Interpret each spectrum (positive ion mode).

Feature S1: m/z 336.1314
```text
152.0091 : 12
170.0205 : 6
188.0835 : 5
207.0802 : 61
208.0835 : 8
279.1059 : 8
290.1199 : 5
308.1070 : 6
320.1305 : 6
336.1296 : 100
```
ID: No confident match or formula. It comes off at 170 s.

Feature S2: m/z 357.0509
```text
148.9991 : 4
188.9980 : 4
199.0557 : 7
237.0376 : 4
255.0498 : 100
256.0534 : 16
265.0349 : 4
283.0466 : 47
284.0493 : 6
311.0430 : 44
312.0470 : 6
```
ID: Candidate ion formulas, none certain: C15H18ClN2O2S2+ 0.19. It comes off at 177 s.

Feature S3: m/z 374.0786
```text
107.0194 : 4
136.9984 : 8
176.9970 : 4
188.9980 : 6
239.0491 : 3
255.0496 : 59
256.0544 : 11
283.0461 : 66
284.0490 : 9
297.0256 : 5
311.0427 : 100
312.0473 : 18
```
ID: Candidate ion formulas, none certain: C15H15F3N3O3S+ 0.90. Top candidate: [M+H]+ of C15H14F3N3O3S. Under C15H15F3N3O3S+: peaks explained: 255.0496 C12H12FO3S+, 176.9970 C7H4F3S+. It comes off at 178 s.

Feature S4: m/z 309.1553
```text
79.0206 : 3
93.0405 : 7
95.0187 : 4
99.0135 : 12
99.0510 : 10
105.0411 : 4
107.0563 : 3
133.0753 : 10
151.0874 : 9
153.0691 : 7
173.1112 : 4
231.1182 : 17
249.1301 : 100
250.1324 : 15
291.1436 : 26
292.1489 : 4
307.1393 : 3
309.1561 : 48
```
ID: Neutral losses: H2O to 291.1436. Small ions: 133.0753 C8H9N2+. It comes off at 203 s.

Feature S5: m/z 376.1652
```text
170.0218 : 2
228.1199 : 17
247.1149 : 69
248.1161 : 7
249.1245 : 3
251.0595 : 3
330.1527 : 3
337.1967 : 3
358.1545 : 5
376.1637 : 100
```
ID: Tentative composition C20H23N3NaO3+. This ion alone may not settle the call. It comes off at 205 s.

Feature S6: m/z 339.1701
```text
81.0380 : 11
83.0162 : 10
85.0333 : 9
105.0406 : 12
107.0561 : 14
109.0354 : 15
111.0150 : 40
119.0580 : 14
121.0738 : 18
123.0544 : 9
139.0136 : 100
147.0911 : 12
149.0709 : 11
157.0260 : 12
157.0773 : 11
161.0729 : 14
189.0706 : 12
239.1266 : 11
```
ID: Small ions: 147.0911 C9H11N2+, 139.0136 C5H3N2O3+. It comes off at 214 s.

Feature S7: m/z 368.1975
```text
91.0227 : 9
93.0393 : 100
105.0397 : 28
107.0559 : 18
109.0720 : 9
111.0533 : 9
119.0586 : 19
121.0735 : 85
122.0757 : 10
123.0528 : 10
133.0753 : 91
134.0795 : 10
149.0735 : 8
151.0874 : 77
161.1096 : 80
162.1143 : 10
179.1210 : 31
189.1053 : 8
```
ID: Tentative composition C21H26N3O3+. It comes off at 215 s.

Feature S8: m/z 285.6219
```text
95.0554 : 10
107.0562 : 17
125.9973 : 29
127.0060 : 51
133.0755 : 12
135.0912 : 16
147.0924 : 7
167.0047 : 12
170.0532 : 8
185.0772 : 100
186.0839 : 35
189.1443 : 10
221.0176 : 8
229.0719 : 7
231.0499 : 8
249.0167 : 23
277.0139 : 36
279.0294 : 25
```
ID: Not annotated. It comes off at 250 s.

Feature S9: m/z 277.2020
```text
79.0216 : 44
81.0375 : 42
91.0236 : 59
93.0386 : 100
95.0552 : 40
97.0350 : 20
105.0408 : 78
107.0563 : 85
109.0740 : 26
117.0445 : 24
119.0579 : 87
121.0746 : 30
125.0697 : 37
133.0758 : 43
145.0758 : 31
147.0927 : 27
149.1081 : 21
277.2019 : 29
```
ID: Small ions: 145.0758 C9H9N2+, 133.0758 C8H9N2+, 117.0445 C7H5N2+. It comes off at 262 s.

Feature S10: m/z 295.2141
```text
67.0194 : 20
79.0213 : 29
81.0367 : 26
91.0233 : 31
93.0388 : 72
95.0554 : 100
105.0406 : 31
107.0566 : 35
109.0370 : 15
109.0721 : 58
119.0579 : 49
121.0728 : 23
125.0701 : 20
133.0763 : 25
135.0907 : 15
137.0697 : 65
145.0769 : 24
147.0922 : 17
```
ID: Small ions: 133.0763 C8H9N2+. It comes off at 262 s.

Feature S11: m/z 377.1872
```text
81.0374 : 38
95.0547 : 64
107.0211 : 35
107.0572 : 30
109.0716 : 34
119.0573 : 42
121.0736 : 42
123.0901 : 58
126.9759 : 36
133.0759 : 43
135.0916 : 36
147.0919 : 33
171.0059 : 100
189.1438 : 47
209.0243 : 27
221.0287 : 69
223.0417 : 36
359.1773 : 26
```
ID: Small ions: 147.0919 C9H11N2+, 135.0916 C8H11N2+, 133.0759 C8H9N2+. It comes off at 271 s.

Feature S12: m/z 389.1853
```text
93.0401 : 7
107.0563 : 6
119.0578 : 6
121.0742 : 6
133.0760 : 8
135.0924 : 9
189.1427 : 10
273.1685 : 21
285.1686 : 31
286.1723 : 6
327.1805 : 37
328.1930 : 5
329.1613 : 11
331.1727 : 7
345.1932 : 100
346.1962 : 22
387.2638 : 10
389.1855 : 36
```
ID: Neutral losses: CO2 to 345.1932. Small ions: 133.0760 C8H9N2+. It comes off at 280 s.

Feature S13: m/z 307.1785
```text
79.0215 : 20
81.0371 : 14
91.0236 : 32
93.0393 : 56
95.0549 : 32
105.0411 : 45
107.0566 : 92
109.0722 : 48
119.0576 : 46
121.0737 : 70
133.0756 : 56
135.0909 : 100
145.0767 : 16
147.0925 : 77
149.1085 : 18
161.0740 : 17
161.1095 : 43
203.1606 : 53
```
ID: Small ions: 135.0909 C8H11N2+, 133.0756 C8H9N2+. It comes off at 280 s.

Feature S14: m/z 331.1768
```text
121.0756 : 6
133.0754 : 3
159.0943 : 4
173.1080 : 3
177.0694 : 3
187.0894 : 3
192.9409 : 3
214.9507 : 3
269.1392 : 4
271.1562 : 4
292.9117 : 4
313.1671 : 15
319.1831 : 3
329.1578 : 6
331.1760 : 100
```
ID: Tentative composition C17H23N4O3+. It comes off at 290 s.
Annotated peaks: 331.1760 C17H23N4O3+ precursor | 313.1671 C17H21N4O2+ loss of H2O | 271.1562 C15H19N4O+ loss of C2H4O2 | 269.1392 C15H17N4O+ loss of C2H6O2 | 177.0694 C14H9+ | 173.1080 C11H13N2+ | 133.0754 C8H9N2+ | 121.0756 C7H9N2+

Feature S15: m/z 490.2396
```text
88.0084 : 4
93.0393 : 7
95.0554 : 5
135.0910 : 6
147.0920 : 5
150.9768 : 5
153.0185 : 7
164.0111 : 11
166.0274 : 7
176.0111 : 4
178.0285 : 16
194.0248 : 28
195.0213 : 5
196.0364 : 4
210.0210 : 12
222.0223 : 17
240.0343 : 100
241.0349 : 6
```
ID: Small ions: 147.0920 C9H11N2+, 135.0910 C8H11N2+. It comes off at 293 s.

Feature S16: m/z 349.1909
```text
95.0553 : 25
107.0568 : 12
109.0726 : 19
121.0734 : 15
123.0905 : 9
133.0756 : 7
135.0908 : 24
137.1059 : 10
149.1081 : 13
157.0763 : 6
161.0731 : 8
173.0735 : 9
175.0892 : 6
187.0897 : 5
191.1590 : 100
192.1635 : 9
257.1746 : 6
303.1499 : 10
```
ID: Small ions: 157.0763 C10H9N2+, 135.0908 C8H11N2+, 133.0756 C8H9N2+. It comes off at 301 s.

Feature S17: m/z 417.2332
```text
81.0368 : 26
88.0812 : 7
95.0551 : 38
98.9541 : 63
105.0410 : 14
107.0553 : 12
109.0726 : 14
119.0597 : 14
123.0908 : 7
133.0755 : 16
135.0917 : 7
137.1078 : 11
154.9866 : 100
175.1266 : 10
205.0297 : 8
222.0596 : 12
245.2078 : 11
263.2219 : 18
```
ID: Small ions: 137.1078 C8H13N2+, 135.0917 C8H11N2+, 133.0755 C8H9N2+, 119.0597 C7H7N2+. It comes off at 304 s.

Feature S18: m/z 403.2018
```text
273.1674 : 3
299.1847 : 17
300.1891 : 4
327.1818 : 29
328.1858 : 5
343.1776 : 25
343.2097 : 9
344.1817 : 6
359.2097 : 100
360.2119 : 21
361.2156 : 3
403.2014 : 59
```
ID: Tentative composition C25H27N2O3+. A better scan would help confirm this. It comes off at 305 s.

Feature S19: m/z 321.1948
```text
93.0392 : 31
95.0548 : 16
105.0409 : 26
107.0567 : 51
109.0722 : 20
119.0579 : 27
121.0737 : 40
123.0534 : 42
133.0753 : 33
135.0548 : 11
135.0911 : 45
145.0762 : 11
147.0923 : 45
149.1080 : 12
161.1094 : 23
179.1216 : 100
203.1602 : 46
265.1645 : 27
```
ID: Small ions: 145.0762 C9H9N2+, 135.0911 C8H11N2+, 133.0753 C8H9N2+. It comes off at 306 s.

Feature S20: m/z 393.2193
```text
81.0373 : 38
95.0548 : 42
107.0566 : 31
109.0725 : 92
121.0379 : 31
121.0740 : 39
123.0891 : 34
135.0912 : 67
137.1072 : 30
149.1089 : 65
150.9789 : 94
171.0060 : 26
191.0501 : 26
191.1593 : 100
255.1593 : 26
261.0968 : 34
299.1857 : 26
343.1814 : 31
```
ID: Small ions: 137.1072 C8H13N2+, 135.0912 C8H11N2+. It comes off at 310 s.

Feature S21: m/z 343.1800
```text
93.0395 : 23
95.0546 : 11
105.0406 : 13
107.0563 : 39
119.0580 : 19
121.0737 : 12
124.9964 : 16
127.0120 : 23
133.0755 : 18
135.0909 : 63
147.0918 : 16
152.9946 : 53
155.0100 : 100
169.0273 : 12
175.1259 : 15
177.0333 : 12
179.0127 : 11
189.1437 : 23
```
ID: Small ions: 147.0918 C9H11N2+, 135.0909 C8H11N2+, 133.0755 C8H9N2+. It comes off at 313 s.

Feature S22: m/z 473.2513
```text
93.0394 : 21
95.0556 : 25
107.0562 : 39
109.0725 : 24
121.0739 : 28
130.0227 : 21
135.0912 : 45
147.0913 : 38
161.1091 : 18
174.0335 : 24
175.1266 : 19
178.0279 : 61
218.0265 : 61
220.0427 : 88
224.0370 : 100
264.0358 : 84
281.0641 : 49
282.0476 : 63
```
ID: Small ions: 147.0913 C9H11N2+, 135.0912 C8H11N2+. It comes off at 317 s.

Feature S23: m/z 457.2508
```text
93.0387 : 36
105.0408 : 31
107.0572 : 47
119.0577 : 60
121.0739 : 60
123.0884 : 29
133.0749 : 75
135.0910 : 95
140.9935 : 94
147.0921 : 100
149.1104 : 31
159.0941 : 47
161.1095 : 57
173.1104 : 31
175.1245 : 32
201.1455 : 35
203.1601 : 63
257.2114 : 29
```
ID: Small ions: 147.0921 C9H11N2+, 135.0910 C8H11N2+. It comes off at 321 s.

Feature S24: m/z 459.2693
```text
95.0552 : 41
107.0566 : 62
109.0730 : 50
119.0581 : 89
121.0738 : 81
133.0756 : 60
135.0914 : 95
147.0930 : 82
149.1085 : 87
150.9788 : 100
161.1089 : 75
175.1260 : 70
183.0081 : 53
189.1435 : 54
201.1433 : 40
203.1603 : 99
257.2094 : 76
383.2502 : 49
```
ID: Small ions: 135.0914 C8H11N2+, 133.0756 C8H9N2+. It comes off at 327 s.

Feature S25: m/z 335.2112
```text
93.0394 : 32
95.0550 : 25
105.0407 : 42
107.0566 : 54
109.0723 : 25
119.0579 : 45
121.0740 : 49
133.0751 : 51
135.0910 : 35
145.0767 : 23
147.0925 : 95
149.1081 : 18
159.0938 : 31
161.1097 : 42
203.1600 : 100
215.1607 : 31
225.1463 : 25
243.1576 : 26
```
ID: Small ions: 135.0910 C8H11N2+. It comes off at 336 s.

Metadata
Source: Chroogomphus vinicolor
Instrument: impact HD
Sample: setting: wild collected, mushroom festival, rural; extract: methanol; material: mushroom fruiting body tissue
Study: Mount Pisgah Mushrooms 2019 Samples
Tags: Mushrooms, Mount Pisgah
Repository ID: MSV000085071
